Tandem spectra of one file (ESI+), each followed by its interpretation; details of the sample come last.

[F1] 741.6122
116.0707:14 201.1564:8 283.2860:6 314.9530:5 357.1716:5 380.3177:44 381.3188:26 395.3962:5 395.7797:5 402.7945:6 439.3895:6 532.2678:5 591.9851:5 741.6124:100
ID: Small ions: 116.0707 C5H10NO2+. Retention 8.9 min.

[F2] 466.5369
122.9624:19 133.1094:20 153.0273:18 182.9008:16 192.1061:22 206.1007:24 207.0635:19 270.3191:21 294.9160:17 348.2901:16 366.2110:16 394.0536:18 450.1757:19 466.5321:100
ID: Ion formula probably C32H68N+. A better scan would help confirm this. Much of the strong signal is not assigned to this ion. Retention 9.3 min.

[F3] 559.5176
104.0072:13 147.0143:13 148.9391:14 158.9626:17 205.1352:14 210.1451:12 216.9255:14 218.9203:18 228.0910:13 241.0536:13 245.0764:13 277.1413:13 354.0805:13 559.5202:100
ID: Ion formula probably C34H68N2NaO2+. Another ion of the same compound would help confirm this. Much of the strong signal is not assigned to this ion. Retention 12.8 min.

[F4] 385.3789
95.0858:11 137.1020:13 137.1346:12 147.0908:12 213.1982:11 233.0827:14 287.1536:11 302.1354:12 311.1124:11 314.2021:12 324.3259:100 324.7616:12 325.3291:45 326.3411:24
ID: Ion formula probably C23H49N2O2+. Retention 13.2 min.

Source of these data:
Sample origin: Porites
Instrument: maXis
Study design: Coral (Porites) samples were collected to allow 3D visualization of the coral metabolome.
Material: coral tissue
Dataset: 3D Coral Metabolomics
